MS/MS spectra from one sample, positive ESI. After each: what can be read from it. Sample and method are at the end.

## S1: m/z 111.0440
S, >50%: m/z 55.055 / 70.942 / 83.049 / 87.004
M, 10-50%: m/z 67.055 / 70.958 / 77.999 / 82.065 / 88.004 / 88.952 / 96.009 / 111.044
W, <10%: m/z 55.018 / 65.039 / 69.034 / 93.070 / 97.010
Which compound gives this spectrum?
The ion is C6H7O2+. Retention time: 2.6 min.

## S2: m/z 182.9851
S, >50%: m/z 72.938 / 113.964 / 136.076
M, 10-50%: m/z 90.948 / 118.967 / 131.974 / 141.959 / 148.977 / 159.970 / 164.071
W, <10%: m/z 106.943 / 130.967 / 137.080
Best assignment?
Probably not a sample metabolite as such: iron adduct ion, FeC5H7N2O2+. This scan alone may not settle the call. Estimated probability 0.92. Retention time: 2.6 min.

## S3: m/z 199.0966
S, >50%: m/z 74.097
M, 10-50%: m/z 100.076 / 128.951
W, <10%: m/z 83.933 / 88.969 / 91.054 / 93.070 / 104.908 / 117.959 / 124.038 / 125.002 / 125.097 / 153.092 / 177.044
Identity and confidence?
Ion formula probably C10H15O4+. This scan alone may not settle the call. Much of the strong signal is not assigned to this ion. Retention time: 2.6 min.

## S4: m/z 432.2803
S, >50%: m/z 89.060 [C4H9O2+ (*CCOCCO)] / 133.086 [C6H13O3+ (*CCOCCOCCO)]
M, 10-50%: m/z 177.112 [C8H17O4+ (*CCOCCOCCOCCO)] / 391.246 / 415.254 [C18H39O10+ loss of NH3]
W, <10%: m/z 87.044 [C4H7O2+]
Identity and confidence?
[M+NH4]+ of C18H38O10, probably Nonaethylene glycol, OCCOCCOCCOCCOCCOCCOCCOCCOCCO. Class: Organooxygen compounds. Estimated probability 0.87. Retention time: 2.6 min.
Possible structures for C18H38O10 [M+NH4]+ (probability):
Nonaethylene glycol, OCCOCCOCCOCCOCCOCCOCCOCCOCCO (87%)
none of these (13%)

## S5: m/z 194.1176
S, >50%: m/z 135.044 [C8H7O2+ loss of C3H9N] / 194.118 [C11H16NO2+ precursor]
M, 10-50%: m/z 58.066 [C3H8N+]
W, <10%: m/z 71.952 / 111.968 / 112.978 / 123.092 / 133.102 [C10H13+ loss of CH3NO2]
Identity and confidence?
Tentatively (4-carboxyphenyl)methyl-trimethylazanium, C[N+](C)(C)Cc1ccc(C(=O)O)cc1 or a related isomer (C11H16NO2, [M]+). Estimated probability 0.52. Retention time: 2.6 min.
Possible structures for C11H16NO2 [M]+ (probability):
(4-carboxyphenyl)methyl-trimethylazanium, C[N+](C)(C)Cc1ccc(C(=O)O)cc1 (46%)
(3-carboxyphenyl)methyl-trimethylazanium, C[N+](C)(C)Cc1cccc(C(=O)O)c1 (6%)
none of these (48%)

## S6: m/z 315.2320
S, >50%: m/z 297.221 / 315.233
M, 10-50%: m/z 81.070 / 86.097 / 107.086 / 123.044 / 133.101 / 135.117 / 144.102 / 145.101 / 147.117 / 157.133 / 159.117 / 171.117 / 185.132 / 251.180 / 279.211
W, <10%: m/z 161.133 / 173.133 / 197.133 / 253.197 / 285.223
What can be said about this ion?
Neutral losses: H2O to 297.221, 2 H2O to 279.211. Low-mass fragments fit 171.117 C13H15+, 159.117 C12H15+, 147.117 C11H15+, 145.101 C11H13+, 135.117 C10H15+, 133.101 C10H13+, 123.044 C7H7O2+, 107.086 C8H11+, 86.097 C5H12N+, 81.070 C6H9+. Often a marker: 86.097 (leucine or isoleucine immonium); isomers are possible. Retention time: 2.6 min.

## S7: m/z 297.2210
S, >50%: m/z 297.221 [C21H29O+ precursor]
M, 10-50%: m/z 81.070 [C6H9+] / 159.117 [C12H15+] / 232.928 / 250.939 / 279.210 [C21H27+ loss of H2O]
W, <10%: m/z 79.055 [C6H7+] / 84.960 / 97.887 / 107.086 [C8H11+] / 143.086 [C11H11+] / 145.101 [C11H13+] / 157.102 / 169.101 [C13H13+] / 171.118 / 181.101 [C14H13+] / 197.132 [C15H17+] / 204.933 / 215.144 / 223.149 [C17H19+ loss of C4H10O] / 237.121 / 253.196 [C19H25+ loss of C2H4O]
Best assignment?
Ion formula probably C21H29O+. This scan alone may not settle the call. Estimated probability 0.78. Retention time: 2.6 min.
Possible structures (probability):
C#CC1(O)CCC2C3CCC4=CCCCC4C3C(=C)CC21C as [M+H]+ (10%)
Alfaxalone, CC(=O)C1CCC2C3CCC4CC(O)CCC4(C)C3C(=O)CC12C as [M+H-2H2O]+ (5%)
C=C1CC2(CC)C(=O)CCC2C2CCC3=C(CCC(C)=C3)C12 as [M+H]+ (5%)
none of these (80%)

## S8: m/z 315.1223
S, >50%: m/z 123.044 [C7H7O2+] / 149.060 [C9H9O2+] / 279.101 [C18H15O3+ loss of 2 H2O] / 297.112 [C18H17O4+ loss of H2O]
M, 10-50%: m/z 145.065 [C10H9O+] / 179.070 [C10H11O3+] / 187.076 [C12H11O2+] / 205.086 [C12H13O3+] / 298.116
W, <10%: m/z 81.070 [C6H9+] / 107.086 [C8H11+] / 159.081 [C11H11O+] / 159.117 [C12H15+] / 161.060 [C10H9O2+] / 170.154 / 209.131 / 237.092 / 251.106 [C17H15O2+ loss of CH2O2 + H2O] / 255.103 / 297.079 / 297.222
Which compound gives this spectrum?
Tentatively 5-Hydroxyenterolactone, O=C1OCC(Cc2cccc(O)c2)C1Cc1cc(O)cc(O)c1 or a related isomer (C18H18O5, [M+H]+). Estimated probability 0.50. Retention time: 2.7 min.
Possible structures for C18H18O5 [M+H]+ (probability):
4-Hydroxyenterolactone, O=C1OCC(Cc2cccc(O)c2)C1Cc1ccc(O)c(O)c1 (14%)
4'-Hydroxyenterolactone, O=C1OCC(Cc2ccc(O)c(O)c2)C1Cc1cccc(O)c1 (11%)
5-Hydroxyenterolactone, O=C1OCC(Cc2cccc(O)c2)C1Cc1cc(O)cc(O)c1 (5%)
2'-Hydroxyenterolactone, O=C1OCC(Cc2cccc(O)c2O)C1Cc1cccc(O)c1 (5%)
2-Hydroxyenterolactone, O=C1OCC(Cc2cccc(O)c2)C1Cc1cccc(O)c1O (4%)
none of these (61%)

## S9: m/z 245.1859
S, >50%: m/z 72.081 [C4H10N+] / 146.118 [C7H16NO2+ loss of C5H9NO]
M, 10-50%: m/z 86.060 [C4H8NO+] / 86.097 [C5H12N+] / 87.068 / 209.129 / 227.140
W, <10%: m/z 95.086 [C7H11+] / 158.119 [C8H16NO2+ loss of C4H9NO] / 223.027 / 245.186 [C12H25N2O3+ precursor]
What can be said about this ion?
Tentatively Isoleucylisoleucine, CCC(C)C(N)C(=O)NC(C(=O)O)C(C)CC or a related isomer (C12H24N2O3, [M+H]+). Estimated probability 0.56. Retention time: 2.7 min.

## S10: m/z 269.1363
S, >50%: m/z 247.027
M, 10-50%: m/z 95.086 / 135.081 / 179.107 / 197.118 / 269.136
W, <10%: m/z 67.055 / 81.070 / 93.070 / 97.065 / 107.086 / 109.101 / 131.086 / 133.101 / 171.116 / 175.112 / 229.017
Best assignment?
Low-mass fragments fit 133.101 C10H13+, 109.101 C8H13+, 107.086 C8H11+, 95.086 C7H11+. Retention time: 2.7 min.

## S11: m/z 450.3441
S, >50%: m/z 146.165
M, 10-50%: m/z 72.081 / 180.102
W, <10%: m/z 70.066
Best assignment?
Low-mass fragments fit 146.165 C7H20N3+, 72.081 C4H10N+, 70.066 C4H8N+. Ranked ion formulas (unconfirmed): C24H44N5O3+ (83% of fragment height). Retention time: 2.7 min.

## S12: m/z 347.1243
S, >50%: m/z 187.144 / 347.124 [C17H19N2O6+ precursor]
M, 10-50%: m/z 180.102 [C10H14NO2+] / 241.098 [C14H13N2O2+] / 287.103 [C15H15N2O4+ loss of C2H4O2] / 301.118 [C16H17N2O4+ loss of CH2O2]
W, <10%: m/z 86.097 [C5H12N+] / 133.102 [C10H13+] / 138.055 [C7H8NO2+] / 157.102 [C12H13+] / 166.050 [C8H8NO3+] / 182.082 [C9H12NO3+] / 215.140 / 226.087 [C14H12NO2+] / 232.248 / 249.112 [C14H17O4+ loss of C3H2N2O2] / 265.197 / 267.112 [C16H15N2O2+ loss of CH4O4] / 268.098 [C16H14NO3+ loss of CH5NO3] / 269.094 / 293.932 / 311.102 [C17H15N2O4+ loss of 2 H2O]
Identity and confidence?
Ion formula probably C17H19N2O6+. This scan alone may not settle the call. Estimated probability 0.74. Retention time: 2.7 min.

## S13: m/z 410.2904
S, >50%: m/z 410.292 [C23H40NO5+ precursor]
M, 10-50%: m/z 91.054 [C7H7+]
W, <10%: m/z 58.066 [C3H8N+] / 86.097 [C5H12N+] / 98.918 / 104.913 / 118.151 / 214.144 [C11H20NO3+] / 318.227 [C16H32NO5+ loss of C7H8]
Which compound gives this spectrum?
Ion formula probably C23H40NO5+. This scan alone may not settle the call. Estimated probability 0.73. Retention time: 2.7 min.

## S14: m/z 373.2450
S, >50%: m/z 86.097 [C5H12N+]
M, 10-50%: m/z 131.118 [C6H15N2O+] / 132.102 [C6H14NO2+] / 197.129 [C10H17N2O2+] / 242.149 [C11H20N3O3+]
W, <10%: m/z 84.081 [C5H10N+] / 105.969 / 225.124 [C11H17N2O3+] / 243.135
Identity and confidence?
Tentatively Leu-Gln-Ile, CCC(C)C(NC(=O)C(CCC(N)=O)NC(=O)C(N)CC(C)C)C(=O)O or a related isomer (C17H32N4O5, [M+H]+). Estimated probability 0.51. Retention time: 2.7 min.

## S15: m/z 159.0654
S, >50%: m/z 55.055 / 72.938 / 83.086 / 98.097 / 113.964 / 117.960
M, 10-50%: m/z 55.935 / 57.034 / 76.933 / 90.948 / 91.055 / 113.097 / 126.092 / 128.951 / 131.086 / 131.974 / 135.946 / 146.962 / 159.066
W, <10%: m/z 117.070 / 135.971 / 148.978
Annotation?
Ion formula probably C7H11O4+. This scan alone may not settle the call. Much of the strong signal is not assigned to this ion. Retention time: 2.7 min.

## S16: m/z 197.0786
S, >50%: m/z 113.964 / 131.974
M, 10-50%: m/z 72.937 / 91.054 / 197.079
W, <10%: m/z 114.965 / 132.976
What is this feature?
Likely inorganic or metal-containing ion. Estimated probability 0.80. Retention time: 2.7 min.

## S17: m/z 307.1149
S, >50%: m/z 307.114 [C14H20NaO6+ precursor]
M, 10-50%: m/z 183.114 / 289.105 [C14H18NaO5+ loss of H2O]
W, <10%: m/z 53.894 / 105.070 [C8H9+] / 166.086 / 173.096 [C12H13O+] / 245.117 / 266.137 / 289.146
What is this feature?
Ion formula probably C14H20NaO6+. Estimated probability 0.89. Retention time: 2.7 min.

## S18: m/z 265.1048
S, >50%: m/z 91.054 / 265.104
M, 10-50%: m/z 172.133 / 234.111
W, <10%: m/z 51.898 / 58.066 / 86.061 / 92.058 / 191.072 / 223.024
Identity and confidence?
Low-mass fragments fit 91.054 C7H7+, 58.066 C3H8N+. Often a marker: 91.054 (benzyl or tropylium); isomers are possible. Retention time: 2.7 min.

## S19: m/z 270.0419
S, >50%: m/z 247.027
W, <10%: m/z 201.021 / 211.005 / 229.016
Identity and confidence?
Likely metal adduct ion. Estimated probability 0.51. Retention time: 2.7 min.

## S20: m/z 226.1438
S, >50%: m/z 194.118 [C11H16NO2+ loss of CH4O]
M, 10-50%: m/z 55.055 [C4H7+] / 83.086 [C6H11+] / 98.060 [C5H8NO+] / 124.113 [C8H14N+] / 126.092 [C7H12NO+] / 138.128 [C9H16N+ loss of C3H4O3] / 166.123 [C10H16NO+ loss of C2H4O2]
W, <10%: m/z 97.102 [C7H13+] / 124.076 [C7H10NO+] / 152.108 [C9H14NO+ loss of C3H6O2] / 195.121
What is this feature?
C12H20NO3+; most likely C12H19NO3 as [M+H]+. No structure assigned. Estimated probability 0.88. Retention time: 2.7 min.

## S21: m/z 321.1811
S, >50%: m/z 303.170 [C17H23N2O3+ loss of H2O] / 321.181 [C17H25N2O4+ precursor]
M, 10-50%: m/z 180.102 [C10H14NO2+] / 196.097 [C10H14NO3+] / 243.150 [C15H19N2O+ loss of C2H6O3]
W, <10%: m/z 95.085 [C7H11+] / 95.987 / 124.075 [C7H10NO+] / 148.075 [C9H10NO+] / 211.223
Identity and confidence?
Ion formula probably C17H25N2O4+. This scan alone may not settle the call. Estimated probability 0.76. Retention time: 2.8 min.

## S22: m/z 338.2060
S, >50%: m/z 196.097 [C10H14NO3+]
M, 10-50%: m/z 126.092 [C7H12NO+] / 181.097 [C9H13N2O2+] / 197.081 [C10H13O4+] / 338.205 [C15H29N3NaO4+ precursor]
W, <10%: m/z 83.086 [C6H11+] / 182.082 [C9H12NO3+] / 194.117 [C11H16NO2+] / 225.121 [C9H18N2NaO3+]
Identity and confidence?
Ion formula probably C15H29N3NaO4+. This scan alone may not settle the call. Estimated probability 0.51. Retention time: 2.8 min.

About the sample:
Organism or sample type: Rattus norvegicus
Acquired on: Q Exactive
Preparation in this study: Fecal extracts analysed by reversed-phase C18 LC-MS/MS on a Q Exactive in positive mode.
Sample metadata: setting: chronic disruption of rhythms; treatment: control diet; material: feces
Study: ONR Primary - Rat - fecal
Keywords: ONR, Stool, metabolomics, sleep, GNPS
